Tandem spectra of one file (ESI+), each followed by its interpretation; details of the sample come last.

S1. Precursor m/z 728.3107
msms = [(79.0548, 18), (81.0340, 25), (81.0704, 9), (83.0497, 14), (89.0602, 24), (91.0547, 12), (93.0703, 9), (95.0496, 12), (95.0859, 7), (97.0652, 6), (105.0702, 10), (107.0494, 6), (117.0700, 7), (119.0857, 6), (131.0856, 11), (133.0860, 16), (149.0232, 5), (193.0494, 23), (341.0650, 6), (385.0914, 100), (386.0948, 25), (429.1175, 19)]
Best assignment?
Likely formula C34H46O16 ([M+NH4]+, ion C34H50NO16+). Confidence 0.83. Observed at 4.0 min.
Chance of each structure for C34H46O16 [M+NH4]+: O=C(OCCOCCOCCOCCO)c1ccc(C(=O)OCCOC(=O)c2ccc(C(=O)OCCOCCOCCOCCO)cc2)cc1 (in silico) (0.10); O=C(OCCOCCOCCOCCO)c1cccc(C(=O)OCCOC(=O)c2cccc(C(=O)OCCOCCOCCOCCO)c2)c1 (in silico) (0.03); not listed (0.87)
Peak formulas, by exact mass: 79.0548 C6H7+; 81.0340 C5H5O+; 81.0704 C6H9+; 83.0497 C5H7O+; 89.0602 C4H9O2+; 91.0547 C7H7+; 93.0703 C7H9+; 95.0496 C6H7O+; 95.0859 C7H11+; 97.0652 C6H9O+; 105.0702 C8H9+; 107.0494 C7H7O+; 117.0700 C9H9+; 119.0857 C9H11+; 131.0856 C10H11+; 149.0232 C8H5O3+; 193.0494 C10H9O4+; 341.0650 C18H13O7+; 385.0914 C20H17O8+

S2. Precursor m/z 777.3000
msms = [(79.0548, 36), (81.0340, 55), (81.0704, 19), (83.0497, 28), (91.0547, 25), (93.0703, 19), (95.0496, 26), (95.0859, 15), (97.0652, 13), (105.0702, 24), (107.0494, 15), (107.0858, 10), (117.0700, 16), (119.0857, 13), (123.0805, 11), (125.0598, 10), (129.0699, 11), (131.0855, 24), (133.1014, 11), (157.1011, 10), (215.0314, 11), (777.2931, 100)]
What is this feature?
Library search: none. Formula: undetermined. Fragments with one fitting formula: 131.0855 C10H11+, 129.0699 C10H9+, 119.0857 C9H11+, 117.0700 C9H9+, 107.0858 C8H11+, 105.0702 C8H9+, 95.0859 C7H11+, 93.0703 C7H9+, 91.0547 C7H7+, 81.0704 C6H9+, 79.0548 C6H7+. Often a marker: 91.0547 (benzyl or tropylium); isomers are possible. Observed at 4.1 min.

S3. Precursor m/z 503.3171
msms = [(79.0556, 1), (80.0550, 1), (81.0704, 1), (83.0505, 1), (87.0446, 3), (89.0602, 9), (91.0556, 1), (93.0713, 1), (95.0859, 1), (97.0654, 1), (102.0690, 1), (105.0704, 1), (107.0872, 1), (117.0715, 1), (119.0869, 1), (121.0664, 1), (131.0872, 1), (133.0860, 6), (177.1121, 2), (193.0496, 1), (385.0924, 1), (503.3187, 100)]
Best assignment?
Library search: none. Formula: undetermined. Fragments with one fitting formula: 119.0869 C9H11+, 105.0704 C8H9+, 95.0859 C7H11+, 93.0713 C7H9+, 91.0556 C7H7+, 89.0602 C4H9O2+, 87.0446 C4H7O2+, 83.0505 C5H7O+, 81.0704 C6H9+, 79.0556 C6H7+. Often a marker: 89.0602 (polyethylene glycol unit); isomers are possible. Observed at 4.0 min.

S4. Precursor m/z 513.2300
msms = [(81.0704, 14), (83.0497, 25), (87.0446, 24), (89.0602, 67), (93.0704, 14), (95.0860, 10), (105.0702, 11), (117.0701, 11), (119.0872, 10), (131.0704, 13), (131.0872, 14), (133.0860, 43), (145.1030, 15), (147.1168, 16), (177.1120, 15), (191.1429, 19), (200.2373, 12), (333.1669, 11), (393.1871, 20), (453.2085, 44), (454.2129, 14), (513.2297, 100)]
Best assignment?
Likely formula C23H38O11 ([M+Na]+, ion C23H38NaO11+). Confidence 0.80. Observed at 4.0 min.
Peak formulas, by exact mass: 81.0704 C6H9+; 83.0497 C5H7O+; 87.0446 C4H7O2+; 89.0602 C4H9O2+; 93.0704 C7H9+; 95.0860 C7H11+; 105.0702 C8H9+; 117.0701 C9H9+; 131.0704 C6H11O3+; 147.1168 C11H15+; 191.1429 C13H19O+; 333.1669 C17H26NaO5+; 393.1871 C19H30NaO7+; 453.2085 C21H34NaO9+; 513.2297 C23H38NaO11+ (precursor)

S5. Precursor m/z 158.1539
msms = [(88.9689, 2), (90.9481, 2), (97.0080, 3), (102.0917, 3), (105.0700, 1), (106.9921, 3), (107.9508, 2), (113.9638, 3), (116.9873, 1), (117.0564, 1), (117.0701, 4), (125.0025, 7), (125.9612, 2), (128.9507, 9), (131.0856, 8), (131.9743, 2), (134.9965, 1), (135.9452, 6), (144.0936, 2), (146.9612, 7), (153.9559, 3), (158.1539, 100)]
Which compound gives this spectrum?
Ion formula probably C9H20NO+. Observed at 4.2 min.

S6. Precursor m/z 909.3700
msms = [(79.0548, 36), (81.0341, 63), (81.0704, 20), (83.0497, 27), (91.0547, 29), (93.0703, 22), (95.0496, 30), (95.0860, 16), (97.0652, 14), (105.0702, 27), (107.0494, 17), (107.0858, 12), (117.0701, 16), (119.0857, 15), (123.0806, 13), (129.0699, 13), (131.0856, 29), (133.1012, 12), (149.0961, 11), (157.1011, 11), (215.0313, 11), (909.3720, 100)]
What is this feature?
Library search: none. Formula: undetermined. Fragments with one fitting formula: 131.0856 C10H11+, 129.0699 C10H9+, 119.0857 C9H11+, 117.0701 C9H9+, 107.0858 C8H11+, 105.0702 C8H9+, 95.0860 C7H11+, 93.0703 C7H9+, 91.0547 C7H7+, 81.0704 C6H9+, 79.0548 C6H7+. Often a marker: 91.0547 (benzyl or tropylium); isomers are possible. Observed at 4.1 min.

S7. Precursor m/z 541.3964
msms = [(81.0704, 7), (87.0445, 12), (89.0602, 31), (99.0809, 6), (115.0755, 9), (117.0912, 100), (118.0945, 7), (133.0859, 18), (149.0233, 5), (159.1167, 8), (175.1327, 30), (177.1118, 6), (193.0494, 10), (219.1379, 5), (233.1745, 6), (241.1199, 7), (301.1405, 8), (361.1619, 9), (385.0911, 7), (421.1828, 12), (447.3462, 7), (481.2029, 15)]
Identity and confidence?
[M+H]+ of C27H56O10, probably PPG (9), CC(O)COC(C)COC(C)COC(C)COC(C)COC(C)COC(C)COC(C)COC(C)CO. Likely class: Organooxygen compounds. Confidence 0.85. Observed at 4.1 min.
Chance of each structure for C27H56O10 [M+H]+: PPG (9), CC(O)COC(C)COC(C)COC(C)COC(C)COC(C)COC(C)COC(C)COC(C)CO (0.85); not listed (0.15)
Peak formulas, by exact mass: 81.0704 C6H9+; 87.0445 C4H7O2+; 89.0602 C4H9O2+; 99.0809 C6H11O+; 115.0755 C6H11O2+; 117.0912 C6H13O2+; 149.0233 C8H5O3+; 159.1167 C12H15+; 175.1327 C9H19O3+; 193.0494 C10H9O4+; 219.1379 C14H19O2+; 233.1745 C12H25O4+

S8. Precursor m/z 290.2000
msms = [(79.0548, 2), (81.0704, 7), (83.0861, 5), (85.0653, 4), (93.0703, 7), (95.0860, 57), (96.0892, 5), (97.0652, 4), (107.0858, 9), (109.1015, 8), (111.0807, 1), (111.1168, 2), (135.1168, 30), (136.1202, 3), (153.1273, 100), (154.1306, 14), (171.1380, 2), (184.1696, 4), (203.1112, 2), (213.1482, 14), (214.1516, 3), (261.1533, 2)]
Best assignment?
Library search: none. Formula: undetermined. Fragments with one fitting formula: 109.1015 C8H13+, 95.0860 C7H11+, 81.0704 C6H9+. Observed at 4.2 min.

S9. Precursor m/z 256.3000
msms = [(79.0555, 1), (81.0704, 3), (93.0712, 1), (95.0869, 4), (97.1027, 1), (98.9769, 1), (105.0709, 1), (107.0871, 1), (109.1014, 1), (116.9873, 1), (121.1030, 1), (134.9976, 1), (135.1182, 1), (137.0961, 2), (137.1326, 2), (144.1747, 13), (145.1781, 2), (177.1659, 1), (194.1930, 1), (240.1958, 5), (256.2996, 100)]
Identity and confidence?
The ion is C17H38N+. Observed at 4.0 min.

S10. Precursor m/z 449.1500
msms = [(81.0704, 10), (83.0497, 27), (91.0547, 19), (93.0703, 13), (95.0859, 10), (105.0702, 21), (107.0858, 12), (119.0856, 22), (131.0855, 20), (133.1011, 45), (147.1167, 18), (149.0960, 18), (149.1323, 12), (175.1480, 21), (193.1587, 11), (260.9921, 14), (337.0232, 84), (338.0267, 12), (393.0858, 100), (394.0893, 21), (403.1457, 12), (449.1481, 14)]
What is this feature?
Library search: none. Tentative formulas, best first: C28H21N2O4+, score 0.40; C20H25N4O6S+, score 0.09. Neutral losses: CH2O2 to 403.1457. Fragments with one fitting formula: 131.0855 C10H11+, 119.0856 C9H11+, 107.0858 C8H11+, 105.0702 C8H9+, 95.0859 C7H11+, 93.0703 C7H9+, 91.0547 C7H7+, 81.0704 C6H9+. Often a marker: 91.0547 (benzyl or tropylium); isomers are possible. Observed at 4.2 min.

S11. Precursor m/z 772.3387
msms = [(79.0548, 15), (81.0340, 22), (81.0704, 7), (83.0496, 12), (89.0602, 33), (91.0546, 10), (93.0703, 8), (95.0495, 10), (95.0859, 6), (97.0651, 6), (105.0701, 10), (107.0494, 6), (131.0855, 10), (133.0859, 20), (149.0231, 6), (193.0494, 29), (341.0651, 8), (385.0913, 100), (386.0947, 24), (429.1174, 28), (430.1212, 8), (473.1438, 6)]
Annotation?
Ion formula probably C36H54NO17+. Confidence 0.59. Observed at 4.0 min.
Chance of each structure for C36H50O17 [M+NH4]+: O=C(OCCOCCOCCOCCO)c1ccc(C(=O)OCCOCCOC(=O)c2ccc(C(=O)OCCOCCOCCOCCO)cc2)cc1 (in silico) (0.10); not listed (0.90)
Peak formulas, by exact mass: 79.0548 C6H7+; 81.0340 C5H5O+; 81.0704 C6H9+; 83.0496 C5H7O+; 89.0602 C4H9O2+; 91.0546 C7H7+; 93.0703 C7H9+; 95.0495 C6H7O+; 95.0859 C7H11+; 97.0651 C6H9O+; 105.0701 C8H9+; 107.0494 C7H7O+; 131.0855 C10H11+; 149.0231 C8H5O3+; 193.0494 C10H9O4+; 341.0651 C18H13O7+; 385.0913 C20H17O8+

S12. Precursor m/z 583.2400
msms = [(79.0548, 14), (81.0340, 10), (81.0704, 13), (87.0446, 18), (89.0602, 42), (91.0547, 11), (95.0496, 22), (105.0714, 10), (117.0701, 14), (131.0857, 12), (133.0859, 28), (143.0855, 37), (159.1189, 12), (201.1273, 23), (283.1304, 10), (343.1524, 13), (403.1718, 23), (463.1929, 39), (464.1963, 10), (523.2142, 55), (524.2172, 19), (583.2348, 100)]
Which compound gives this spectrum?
Likely formula C26H40O13 ([M+Na]+, ion C26H40NaO13+). This ion alone may not settle the call. Confidence 0.72. Observed at 4.1 min.
Peak formulas, by exact mass: 79.0548 C6H7+; 81.0340 C5H5O+; 81.0704 C6H9+; 87.0446 C4H7O2+; 89.0602 C4H9O2+; 91.0547 C7H7+; 95.0496 C6H7O+; 105.0714 C8H9+; 117.0701 C9H9+; 131.0857 C10H11+; 143.0855 C11H11+; 201.1273 C14H17O+; 283.1304 C16H20NaO3+; 343.1524 C18H24NaO5+; 403.1718 C20H28NaO7+; 463.1929 C22H32NaO9+; 523.2142 C24H36NaO11+; 583.2348 C26H40NaO13+ (precursor)

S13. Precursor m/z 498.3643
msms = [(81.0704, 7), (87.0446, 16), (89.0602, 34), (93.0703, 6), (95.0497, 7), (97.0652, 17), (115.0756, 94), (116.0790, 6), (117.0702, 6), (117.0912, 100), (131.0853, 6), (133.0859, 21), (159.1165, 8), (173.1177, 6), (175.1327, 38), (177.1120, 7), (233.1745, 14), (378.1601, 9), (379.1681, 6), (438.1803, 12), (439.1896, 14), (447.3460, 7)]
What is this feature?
Likely formula C24H48O9 ([M+NH4]+, ion C24H52NO9+). A better scan would help confirm this. Confidence 0.71. Observed at 4.0 min.
Peak formulas, by exact mass: 81.0704 C6H9+; 87.0446 C4H7O2+; 89.0602 C4H9O2+; 93.0703 C7H9+; 95.0497 C6H7O+; 97.0652 C6H9O+; 115.0756 C6H11O2+; 117.0702 C9H9+; 117.0912 C6H13O2+; 131.0853 C10H11+; 159.1165 C12H15+; 173.1177 C9H17O3+; 175.1327 C9H19O3+; 233.1745 C12H25O4+

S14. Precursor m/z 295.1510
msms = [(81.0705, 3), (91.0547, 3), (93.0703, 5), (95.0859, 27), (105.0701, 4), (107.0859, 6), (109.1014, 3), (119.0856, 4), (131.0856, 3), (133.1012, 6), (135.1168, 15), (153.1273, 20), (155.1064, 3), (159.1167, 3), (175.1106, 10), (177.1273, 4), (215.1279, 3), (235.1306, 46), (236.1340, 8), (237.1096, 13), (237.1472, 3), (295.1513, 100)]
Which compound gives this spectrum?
Likely formula C14H24O5 ([M+Na]+, ion C14H24NaO5+). A better scan would help confirm this. Confidence 0.72. Observed at 4.0 min.
Peak formulas, by exact mass: 81.0705 C6H9+; 91.0547 C7H7+; 93.0703 C7H9+; 95.0859 C7H11+; 105.0701 C8H9+; 107.0859 C8H11+; 109.1014 C8H13+; 119.0856 C9H11+; 131.0856 C10H11+; 135.1168 C10H15+; 153.1273 C10H17O+; 155.1064 C9H15O2+; 159.1167 C12H15+; 175.1106 C10H16NaO+; 177.1273 C12H17O+; 215.1279 C11H19O4+; 235.1306 C12H20NaO3+; 237.1096 C11H18NaO4+; 237.1472 C12H22NaO3+; 295.1513 C14H24NaO5+ (precursor)

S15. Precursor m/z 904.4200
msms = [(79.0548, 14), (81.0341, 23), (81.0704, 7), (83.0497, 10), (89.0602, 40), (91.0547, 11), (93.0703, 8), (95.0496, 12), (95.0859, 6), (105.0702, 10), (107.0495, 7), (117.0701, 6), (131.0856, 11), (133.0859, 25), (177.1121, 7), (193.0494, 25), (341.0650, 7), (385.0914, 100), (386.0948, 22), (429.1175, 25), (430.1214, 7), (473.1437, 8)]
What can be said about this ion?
Ion formula probably C42H66NO20+. Confidence 0.68. Observed at 4.1 min.
Peak formulas, by exact mass: 79.0548 C6H7+; 81.0341 C5H5O+; 81.0704 C6H9+; 83.0497 C5H7O+; 89.0602 C4H9O2+; 91.0547 C7H7+; 93.0703 C7H9+; 95.0496 C6H7O+; 95.0859 C7H11+; 105.0702 C8H9+; 107.0495 C7H7O+; 117.0701 C9H9+; 131.0856 C10H11+; 193.0494 C10H9O4+; 341.0650 C18H13O7+; 385.0914 C20H17O8+; 429.1175 C22H21O9+; 473.1437 C24H25O10+

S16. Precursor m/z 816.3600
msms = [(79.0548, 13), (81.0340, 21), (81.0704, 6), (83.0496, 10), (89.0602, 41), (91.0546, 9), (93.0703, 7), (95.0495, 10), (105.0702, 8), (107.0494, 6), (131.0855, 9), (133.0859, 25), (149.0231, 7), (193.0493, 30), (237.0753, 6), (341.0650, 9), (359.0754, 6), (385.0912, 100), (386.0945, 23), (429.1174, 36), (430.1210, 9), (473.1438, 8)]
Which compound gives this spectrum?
Likely formula C38H54O18 ([M+NH4]+, ion C38H58NO18+). Confidence 0.77. Observed at 4.1 min.
Peak formulas, by exact mass: 79.0548 C6H7+; 81.0340 C5H5O+; 81.0704 C6H9+; 83.0496 C5H7O+; 89.0602 C4H9O2+; 91.0546 C7H7+; 93.0703 C7H9+; 95.0495 C6H7O+; 105.0702 C8H9+; 107.0494 C7H7O+; 131.0855 C10H11+; 149.0231 C8H5O3+; 193.0493 C10H9O4+; 237.0753 C12H13O5+; 341.0650 C18H13O7+; 359.0754 C18H15O8+; 385.0912 C20H17O8+; 429.1174 C22H21O9+

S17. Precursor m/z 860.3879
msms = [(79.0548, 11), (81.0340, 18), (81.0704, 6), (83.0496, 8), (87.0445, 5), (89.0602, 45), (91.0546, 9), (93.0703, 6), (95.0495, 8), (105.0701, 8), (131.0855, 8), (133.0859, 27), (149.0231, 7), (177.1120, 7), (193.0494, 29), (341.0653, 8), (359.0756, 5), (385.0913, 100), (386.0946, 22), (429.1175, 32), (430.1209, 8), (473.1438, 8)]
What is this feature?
Likely formula C40H58O19 ([M+NH4]+, ion C40H62NO19+). A better scan would help confirm this. Confidence 0.74. Observed at 4.1 min.
Peak formulas, by exact mass: 79.0548 C6H7+; 81.0340 C5H5O+; 81.0704 C6H9+; 83.0496 C5H7O+; 87.0445 C4H7O2+; 89.0602 C4H9O2+; 91.0546 C7H7+; 93.0703 C7H9+; 95.0495 C6H7O+; 105.0701 C8H9+; 131.0855 C10H11+; 149.0231 C8H5O3+; 193.0494 C10H9O4+; 341.0653 C18H13O7+; 359.0756 C18H15O8+; 385.0913 C20H17O8+; 429.1175 C22H21O9+; 473.1438 C24H25O10+

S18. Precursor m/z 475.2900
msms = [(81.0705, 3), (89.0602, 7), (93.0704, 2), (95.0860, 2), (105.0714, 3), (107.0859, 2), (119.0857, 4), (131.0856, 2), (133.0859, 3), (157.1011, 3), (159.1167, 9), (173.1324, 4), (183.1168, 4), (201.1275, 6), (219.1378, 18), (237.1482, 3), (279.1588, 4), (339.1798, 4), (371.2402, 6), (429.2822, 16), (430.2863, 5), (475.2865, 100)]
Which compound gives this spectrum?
Likely formula C22H44O9 ([M+Na]+, ion C22H44NaO9+). This ion alone may not settle the call. Confidence 0.82. Observed at 4.2 min.
Peak formulas, by exact mass: 81.0705 C6H9+; 89.0602 C4H9O2+; 93.0704 C7H9+; 95.0860 C7H11+; 105.0714 C8H9+; 107.0859 C8H11+; 119.0857 C9H11+; 131.0856 C10H11+; 157.1011 C12H13+; 159.1167 C12H15+; 173.1324 C13H17+; 183.1168 C14H15+; 201.1275 C14H17O+; 371.2402 C18H36NaO6+; 429.2822 C21H42NaO7+; 475.2865 C22H44NaO9+ (precursor)

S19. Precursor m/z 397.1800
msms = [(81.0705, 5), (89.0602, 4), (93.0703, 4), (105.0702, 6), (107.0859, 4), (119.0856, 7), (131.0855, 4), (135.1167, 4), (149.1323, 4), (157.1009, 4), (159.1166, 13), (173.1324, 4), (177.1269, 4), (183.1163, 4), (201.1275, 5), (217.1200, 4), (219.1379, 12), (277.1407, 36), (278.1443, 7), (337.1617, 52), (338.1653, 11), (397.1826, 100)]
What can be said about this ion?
Ion formula probably C18H30NaO8+. This ion alone may not settle the call. Confidence 0.65. Observed at 4.2 min.
Peak formulas, by exact mass: 81.0705 C6H9+; 89.0602 C4H9O2+; 93.0703 C7H9+; 105.0702 C8H9+; 107.0859 C8H11+; 119.0856 C9H11+; 131.0855 C10H11+; 135.1167 C10H15+; 149.1323 C11H17+; 157.1009 C12H13+; 159.1166 C12H15+; 173.1324 C13H17+; 177.1269 C12H17O+; 201.1275 C14H17O+; 217.1200 C12H18NaO2+; 219.1379 C14H19O2+; 277.1407 C14H22NaO4+; 337.1617 C16H26NaO6+; 397.1826 C18H30NaO8+ (precursor)

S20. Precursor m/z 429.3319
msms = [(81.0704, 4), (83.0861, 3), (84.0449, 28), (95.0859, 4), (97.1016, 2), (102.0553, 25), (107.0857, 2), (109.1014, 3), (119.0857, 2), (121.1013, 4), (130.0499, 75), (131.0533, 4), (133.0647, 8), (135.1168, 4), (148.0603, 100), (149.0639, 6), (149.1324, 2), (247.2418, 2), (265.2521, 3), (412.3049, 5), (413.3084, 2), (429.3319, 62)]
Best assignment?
A weak lead: FA 18:1 amide of glutamic acid, C23H41NO5, [M+NH4]+. Confidence 0.62. Observed at 4.1 min.
Peak formulas, by exact mass: 84.0449 C4H6NO+; 95.0859 C7H11+; 102.0553 C4H8NO2+; 121.1013 C9H13+; 130.0499 C5H8NO3+; 133.0647 C9H9O+; 135.1168 C10H15+; 148.0603 C5H10NO4+; 412.3049 C23H42NO5+; 429.3319 C23H45N2O5+ (precursor)

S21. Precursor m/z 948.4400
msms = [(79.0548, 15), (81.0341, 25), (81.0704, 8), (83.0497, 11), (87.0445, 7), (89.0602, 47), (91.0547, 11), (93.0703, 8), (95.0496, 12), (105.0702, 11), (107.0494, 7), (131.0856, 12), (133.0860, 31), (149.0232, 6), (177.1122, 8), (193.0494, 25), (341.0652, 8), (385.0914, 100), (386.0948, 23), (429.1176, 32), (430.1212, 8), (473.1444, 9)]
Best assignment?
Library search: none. Formula: undetermined. Fragments with one fitting formula: 131.0856 C10H11+, 105.0702 C8H9+, 93.0703 C7H9+, 91.0547 C7H7+, 89.0602 C4H9O2+, 87.0445 C4H7O2+, 81.0704 C6H9+, 79.0548 C6H7+. Often a marker: 89.0602 (polyethylene glycol unit); isomers are possible. Observed at 4.1 min.

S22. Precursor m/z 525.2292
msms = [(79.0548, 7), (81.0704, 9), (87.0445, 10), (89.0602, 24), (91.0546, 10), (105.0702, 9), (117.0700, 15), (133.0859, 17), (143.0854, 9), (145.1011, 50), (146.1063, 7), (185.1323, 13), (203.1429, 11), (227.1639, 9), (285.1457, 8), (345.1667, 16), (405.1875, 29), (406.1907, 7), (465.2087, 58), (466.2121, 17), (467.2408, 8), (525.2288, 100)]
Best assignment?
Likely formula C24H38O11 ([M+Na]+, ion C24H38NaO11+). Confidence 0.76. Observed at 4.2 min.
Peak formulas, by exact mass: 79.0548 C6H7+; 81.0704 C6H9+; 87.0445 C4H7O2+; 89.0602 C4H9O2+; 91.0546 C7H7+; 105.0702 C8H9+; 117.0700 C9H9+; 143.0854 C11H11+; 145.1011 C11H13+; 185.1323 C14H17+; 203.1429 C14H19O+; 285.1457 C16H22NaO3+; 345.1667 C18H26NaO5+; 405.1875 C20H30NaO7+; 465.2087 C22H34NaO9+; 525.2288 C24H38NaO11+ (precursor)

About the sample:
Organism or sample type: Homo sapiens
Mass spectrometer: Q Exactive
Study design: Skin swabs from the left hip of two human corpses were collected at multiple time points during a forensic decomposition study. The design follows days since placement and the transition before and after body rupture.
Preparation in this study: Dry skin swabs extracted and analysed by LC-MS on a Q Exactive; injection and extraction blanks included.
Clinical group: post rupture
Time: 6 days since placement
Material: skin swab, left hip (dry swab)
Data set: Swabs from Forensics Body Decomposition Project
Tags: Corpse, Swab, Decomposition
